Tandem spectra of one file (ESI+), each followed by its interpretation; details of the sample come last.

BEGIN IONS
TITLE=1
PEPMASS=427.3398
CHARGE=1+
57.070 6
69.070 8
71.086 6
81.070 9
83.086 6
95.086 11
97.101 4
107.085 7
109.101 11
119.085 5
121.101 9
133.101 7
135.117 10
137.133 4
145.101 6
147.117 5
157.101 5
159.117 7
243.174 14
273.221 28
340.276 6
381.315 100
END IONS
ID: By mass alone: 159.117 C12H15+, 145.101 C11H13+, 135.117 C10H15+, 133.101 C10H13+, 121.101 C9H13+, 109.101 C8H13+, 107.085 C8H11+, 95.086 C7H11+, 83.086 C6H11+, 81.070 C6H9+, 71.086 C5H11+, 69.070 C5H9+, 57.070 C4H9+. Elutes at 6.3 min.

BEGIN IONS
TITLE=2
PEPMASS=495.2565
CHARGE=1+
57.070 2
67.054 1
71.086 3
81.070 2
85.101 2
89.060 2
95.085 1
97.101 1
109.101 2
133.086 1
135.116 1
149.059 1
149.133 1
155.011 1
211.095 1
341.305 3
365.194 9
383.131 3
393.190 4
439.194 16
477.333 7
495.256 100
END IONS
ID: C24H40NaO9+; most likely C24H40O9 as [M+Na]+. No structure assigned. This ion alone may not settle the call. Elutes at 6.3 min.
Peak assignments: 57.070 C4H9+; 67.054 C5H7+; 71.086 C5H11+; 81.070 C6H9+; 85.101 C6H13+; 89.060 C4H9O2+; 95.085 C7H11+; 97.101 C7H13+; 109.101 C8H13+; 133.086 C6H13O3+; 135.116 C10H15+; 149.059 C9H9O2+; 149.133 C11H17+; 211.095 C9H16NaO4+; 365.194 C18H30NaO6+; 383.131 C16H24NaO9+; 439.194 C20H32NaO9+; 495.256 precursor

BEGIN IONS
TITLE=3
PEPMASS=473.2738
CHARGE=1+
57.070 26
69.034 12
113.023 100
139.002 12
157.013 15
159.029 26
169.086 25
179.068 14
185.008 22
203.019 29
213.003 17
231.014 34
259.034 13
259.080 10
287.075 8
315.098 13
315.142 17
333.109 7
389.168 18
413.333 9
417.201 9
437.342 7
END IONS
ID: By mass alone: 157.013 C6H5O5+, 113.023 C5H5O3+, 69.034 C4H5O+, 57.070 C4H9+. Elutes at 6.4 min.

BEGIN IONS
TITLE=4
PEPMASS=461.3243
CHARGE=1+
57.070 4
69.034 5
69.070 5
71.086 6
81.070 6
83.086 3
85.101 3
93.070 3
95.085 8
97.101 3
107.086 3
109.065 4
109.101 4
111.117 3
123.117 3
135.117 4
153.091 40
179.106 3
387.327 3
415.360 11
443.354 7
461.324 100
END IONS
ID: By mass alone: 135.117 C10H15+, 123.117 C9H15+, 111.117 C8H15+, 109.101 C8H13+, 109.065 C7H9O+, 107.086 C8H11+, 97.101 C7H13+, 95.085 C7H11+, 93.070 C7H9+, 85.101 C6H13+, 83.086 C6H11+, 81.070 C6H9+, 71.086 C5H11+, 69.070 C5H9+, 69.034 C4H5O+, 57.070 C4H9+. Elutes at 6.4 min.

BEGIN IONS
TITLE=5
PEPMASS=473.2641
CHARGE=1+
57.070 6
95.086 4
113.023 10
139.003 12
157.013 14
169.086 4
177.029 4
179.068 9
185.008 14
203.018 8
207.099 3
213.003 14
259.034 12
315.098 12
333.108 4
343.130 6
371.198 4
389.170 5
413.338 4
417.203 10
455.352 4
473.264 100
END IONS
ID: C22H43NaO7P+; most likely C22H43O7P as [M+Na]+. No structure assigned. Elutes at 6.4 min.
Peak assignments: 57.070 C4H9+; 95.086 C7H11+; 113.023 C5H5O3+; 169.086 C9H13O3+; 177.029 C4H11NaO4P+; 179.068 C8H12NaO3+; 207.099 C10H16NaO3+; 259.034 C8H13NaO6P+; 315.098 C12H21NaO6P+; 333.108 C12H23NaO7P+; 343.130 C14H25NaO6P+; 371.198 C19H32O5P+; 389.170 C16H31NaO7P+; 417.203 C18H35NaO7P+; 473.264 precursor

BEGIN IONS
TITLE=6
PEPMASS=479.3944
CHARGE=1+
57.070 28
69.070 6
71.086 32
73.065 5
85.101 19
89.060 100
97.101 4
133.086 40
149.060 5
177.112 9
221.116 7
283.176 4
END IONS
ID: Tentatively 3,6,9,12,15,18-Hexaoxadotriacontan-1-ol, CCCCCCCCCCCCCCOCCOCCOCCOCCOCCOCCO or a related isomer (C26H54O7, [M+H]+). Class: Organooxygen compounds. Elutes at 6.4 min.
Structure candidates for C26H54O7 [M+H]+, most likely first: 3,6,9,12,15,18-Hexaoxadotriacontan-1-ol, CCCCCCCCCCCCCCOCCOCCOCCOCCOCCOCCO, p=0.66; none of these, p=0.34
Peak assignments: 57.070 C4H9+; 69.070 C5H9+; 71.086 C5H11+; 73.065 C4H9O+; 85.101 C6H13+; 97.101 C7H13+; 149.060 C9H9O2+; 283.176 C12H27O7+

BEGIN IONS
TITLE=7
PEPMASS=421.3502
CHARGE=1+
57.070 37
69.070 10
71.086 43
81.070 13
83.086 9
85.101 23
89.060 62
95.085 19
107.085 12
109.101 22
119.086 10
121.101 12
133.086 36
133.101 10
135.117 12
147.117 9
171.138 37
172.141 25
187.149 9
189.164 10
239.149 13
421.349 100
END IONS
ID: By mass alone: 171.138 C10H19O2+, 147.117 C11H15+, 135.117 C10H15+, 133.101 C10H13+, 133.086 C6H13O3+, 121.101 C9H13+, 119.086 C9H11+, 109.101 C8H13+, 107.085 C8H11+, 95.085 C7H11+, 89.060 C4H9O2+, 85.101 C6H13+, 83.086 C6H11+, 81.070 C6H9+, 71.086 C5H11+, 69.070 C5H9+, 57.070 C4H9+. Often a marker: 133.086 (polyethylene glycol unit), 89.060 (polyethylene glycol unit); isomers are possible. Elutes at 6.4 min.

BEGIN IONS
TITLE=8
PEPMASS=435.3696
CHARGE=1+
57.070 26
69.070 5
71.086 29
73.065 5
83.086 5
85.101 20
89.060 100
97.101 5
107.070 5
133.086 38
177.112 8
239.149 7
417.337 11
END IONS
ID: Tentatively CCCCCCCCCCCCCCOCCOCCOCCOCCOCCO or a related isomer (C24H50O6, [M+H]+). Class: Organooxygen compounds. Elutes at 6.4 min.
Structure candidates for C24H50O6 [M+H]+, most likely first: CCCCCCCCCCCCCCOCCOCCOCCOCCOCCO, p=0.53; none of these, p=0.47
Peak assignments: 57.070 C4H9+; 69.070 C5H9+; 71.086 C5H11+; 73.065 C4H9O+; 83.086 C6H11+; 85.101 C6H13+; 97.101 C7H13+; 107.070 C4H11O3+; 239.149 C10H23O6+

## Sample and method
Organism: Homo sapiens
Mass spectrometer: Q Exactive
Time: day 26
Clinical group: Staphylococcus aureus device infection
Material: saliva swab
Treatment: bacteriophage therapy with antibiotics
Method: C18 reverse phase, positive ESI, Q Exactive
Extract: methanol-water (4:1)
Data set: Bacteriophage
Tags: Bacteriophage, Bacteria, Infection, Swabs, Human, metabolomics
